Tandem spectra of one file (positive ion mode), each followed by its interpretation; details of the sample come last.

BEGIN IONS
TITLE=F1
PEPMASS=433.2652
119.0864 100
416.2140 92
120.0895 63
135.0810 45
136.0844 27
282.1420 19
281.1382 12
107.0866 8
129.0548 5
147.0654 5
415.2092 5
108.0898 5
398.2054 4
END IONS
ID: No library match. No formula scored well. By mass alone: 119.0864 C9H11+, 107.0866 C8H11+. RT = 0.7 min

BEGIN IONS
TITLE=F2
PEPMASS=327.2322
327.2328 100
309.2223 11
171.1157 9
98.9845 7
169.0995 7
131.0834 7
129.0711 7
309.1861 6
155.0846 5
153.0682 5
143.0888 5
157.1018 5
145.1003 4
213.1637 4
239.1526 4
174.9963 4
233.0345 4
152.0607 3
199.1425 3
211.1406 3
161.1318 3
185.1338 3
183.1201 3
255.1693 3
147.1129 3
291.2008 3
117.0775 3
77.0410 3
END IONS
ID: Ion formula probably C22H31O2+. RT = 0.7 min

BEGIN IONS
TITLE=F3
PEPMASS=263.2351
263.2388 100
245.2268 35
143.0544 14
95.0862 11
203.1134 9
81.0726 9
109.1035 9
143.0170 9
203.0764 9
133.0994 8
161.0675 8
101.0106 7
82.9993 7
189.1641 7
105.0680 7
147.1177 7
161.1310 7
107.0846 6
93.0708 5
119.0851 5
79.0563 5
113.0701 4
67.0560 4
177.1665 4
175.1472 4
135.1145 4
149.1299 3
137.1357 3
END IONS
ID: Composition C18H31O+; not identified further. Another ion of the same compound would help confirm this. RT = 0.8 min

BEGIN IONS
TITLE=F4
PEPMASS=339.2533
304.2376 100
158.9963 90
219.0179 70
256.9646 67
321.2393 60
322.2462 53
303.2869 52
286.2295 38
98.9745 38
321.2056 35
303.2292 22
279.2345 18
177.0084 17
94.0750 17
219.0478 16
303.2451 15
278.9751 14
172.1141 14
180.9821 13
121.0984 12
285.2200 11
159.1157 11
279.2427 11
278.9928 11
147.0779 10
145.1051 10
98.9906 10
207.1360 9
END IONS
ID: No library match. No formula scored well. Mass differences fit C2H4O2 to 279.2345. RT = 0.9 min

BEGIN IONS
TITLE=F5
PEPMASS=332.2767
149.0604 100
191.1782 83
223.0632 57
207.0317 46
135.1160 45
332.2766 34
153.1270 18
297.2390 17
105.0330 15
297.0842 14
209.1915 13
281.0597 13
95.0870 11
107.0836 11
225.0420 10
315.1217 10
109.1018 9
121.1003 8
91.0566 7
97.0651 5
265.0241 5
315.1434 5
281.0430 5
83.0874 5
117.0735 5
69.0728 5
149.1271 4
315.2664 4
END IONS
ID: Ion formula probably C18H38NO4+. Another ion of the same compound would help confirm this. RT = 0.9 min

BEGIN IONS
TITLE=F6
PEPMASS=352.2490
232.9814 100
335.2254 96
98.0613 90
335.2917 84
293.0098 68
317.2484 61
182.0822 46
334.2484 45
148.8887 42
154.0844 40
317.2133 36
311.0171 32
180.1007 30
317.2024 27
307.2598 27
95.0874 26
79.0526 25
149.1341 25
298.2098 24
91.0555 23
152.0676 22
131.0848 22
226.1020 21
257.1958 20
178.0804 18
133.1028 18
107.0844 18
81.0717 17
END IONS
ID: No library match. No formula scored well. Mass differences fit NH3 to 335.2254, H2O + NH3 to 317.2133. By mass alone: 98.0613 C5H8NO+, 91.0555 C7H7+. RT = 0.9 min

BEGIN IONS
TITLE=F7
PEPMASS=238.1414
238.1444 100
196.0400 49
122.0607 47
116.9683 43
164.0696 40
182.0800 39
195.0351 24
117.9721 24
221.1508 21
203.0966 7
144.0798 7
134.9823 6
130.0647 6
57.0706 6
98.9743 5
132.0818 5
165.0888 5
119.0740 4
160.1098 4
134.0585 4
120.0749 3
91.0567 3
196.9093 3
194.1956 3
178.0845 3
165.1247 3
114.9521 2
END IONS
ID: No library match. No formula scored well. Mass differences fit C4H8 to 182.0800. By mass alone: 57.0706 C4H9+. RT = 1.0 min

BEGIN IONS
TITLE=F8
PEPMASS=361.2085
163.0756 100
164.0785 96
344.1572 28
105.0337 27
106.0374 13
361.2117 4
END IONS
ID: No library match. Ranked ion formulas (unconfirmed): C20H29N2O4+ (score 0.12, explains 78%). RT = 1.0 min

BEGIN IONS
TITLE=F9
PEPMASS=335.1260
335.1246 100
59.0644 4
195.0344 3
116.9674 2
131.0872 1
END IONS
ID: Composition C19H20NaO4+; not identified further. Another ion of the same compound would help confirm this. RT = 1.1 min

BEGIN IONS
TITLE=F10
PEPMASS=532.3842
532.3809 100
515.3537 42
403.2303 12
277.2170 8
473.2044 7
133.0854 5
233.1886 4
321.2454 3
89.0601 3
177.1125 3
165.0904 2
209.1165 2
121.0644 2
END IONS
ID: Composition C28H54NO8+; not identified further. RT = 1.2 min

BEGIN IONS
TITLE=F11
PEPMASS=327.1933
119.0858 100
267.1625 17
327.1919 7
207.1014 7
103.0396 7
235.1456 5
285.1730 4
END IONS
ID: Ion formula probably C21H27O3+. Confidence 0.68. RT = 1.6 min.
Assigned peaks: 207.1014 = C12H15O3+; 119.0858 = C9H11+; 103.0396 = C4H7O3+

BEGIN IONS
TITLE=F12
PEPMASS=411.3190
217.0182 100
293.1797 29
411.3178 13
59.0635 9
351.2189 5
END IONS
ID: Composition C23H43N2O4+; not identified further. Another ion of the same compound would help confirm this. Much of the strong signal is not assigned to this ion. RT = 1.7 min

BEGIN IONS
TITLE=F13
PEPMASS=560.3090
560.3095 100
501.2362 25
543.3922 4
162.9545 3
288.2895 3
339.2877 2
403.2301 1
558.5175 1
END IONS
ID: Probably LPC 18:1, C26H52NO7P, as [M+K]+. Confidence 0.71. RT = 1.8 min.
Assigned peaks: 560.3095 = precursor; 501.2362 = C23H43KO7P+; 339.2877 = C21H39O3+; 288.2895 = C17H38NO2+

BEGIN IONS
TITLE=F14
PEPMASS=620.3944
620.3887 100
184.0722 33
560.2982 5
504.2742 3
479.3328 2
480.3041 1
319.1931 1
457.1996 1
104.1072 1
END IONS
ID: Ion formula probably C31H59NO9P+. Class: Glycerophospholipids. Confidence 0.89. RT = 1.9 min.
Assigned peaks: 620.3887 = precursor; 504.2742 = C24H43NO8P+; 479.3328 = C28H48O4P+; 184.0722 = C5H15NO4P+; 104.1072 = C5H14NO+

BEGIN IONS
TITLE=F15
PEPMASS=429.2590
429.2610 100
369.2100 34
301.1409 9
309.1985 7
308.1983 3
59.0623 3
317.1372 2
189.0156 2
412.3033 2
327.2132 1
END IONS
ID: Composition C24H38NaO5+; not identified further. Another ion of the same compound would help confirm this. RT = 2.1 min

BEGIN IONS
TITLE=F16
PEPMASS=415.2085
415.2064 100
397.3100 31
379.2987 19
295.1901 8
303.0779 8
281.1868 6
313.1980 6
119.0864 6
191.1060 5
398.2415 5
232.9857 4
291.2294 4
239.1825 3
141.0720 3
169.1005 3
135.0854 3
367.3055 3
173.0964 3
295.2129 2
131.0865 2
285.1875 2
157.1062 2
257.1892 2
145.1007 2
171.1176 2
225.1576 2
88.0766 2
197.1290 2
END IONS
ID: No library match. No formula scored well. By mass alone: 171.1176 C13H15+, 131.0865 C10H11+, 119.0864 C9H11+, 88.0766 C4H10NO+. RT = 2.1 min

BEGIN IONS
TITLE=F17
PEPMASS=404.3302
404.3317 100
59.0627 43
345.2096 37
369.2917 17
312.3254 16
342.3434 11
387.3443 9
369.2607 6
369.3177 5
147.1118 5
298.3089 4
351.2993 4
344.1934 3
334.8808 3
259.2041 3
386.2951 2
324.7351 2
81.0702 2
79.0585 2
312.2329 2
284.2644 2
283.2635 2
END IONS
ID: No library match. No formula scored well. By mass alone: 147.1118 C6H15N2O2+, 81.0702 C6H9+. RT = 2.2 min

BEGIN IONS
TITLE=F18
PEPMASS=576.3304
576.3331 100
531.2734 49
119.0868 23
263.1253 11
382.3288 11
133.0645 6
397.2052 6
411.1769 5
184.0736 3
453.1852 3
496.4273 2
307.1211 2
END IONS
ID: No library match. No formula scored well. Mass differences fit C2H7N to 531.2734. By mass alone: 119.0868 C9H11+. RT = 2.2 min

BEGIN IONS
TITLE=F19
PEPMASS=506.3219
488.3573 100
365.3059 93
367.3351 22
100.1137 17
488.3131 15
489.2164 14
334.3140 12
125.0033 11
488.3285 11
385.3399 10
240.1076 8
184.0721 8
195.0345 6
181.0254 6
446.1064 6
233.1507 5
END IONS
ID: Ion formula probably C25H49NO7P+. RT = 2.3 min

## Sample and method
Organism: Homo sapiens
Strain: HepG2
Material: cultured liver cells
Method: positive mode QTOF
Dataset: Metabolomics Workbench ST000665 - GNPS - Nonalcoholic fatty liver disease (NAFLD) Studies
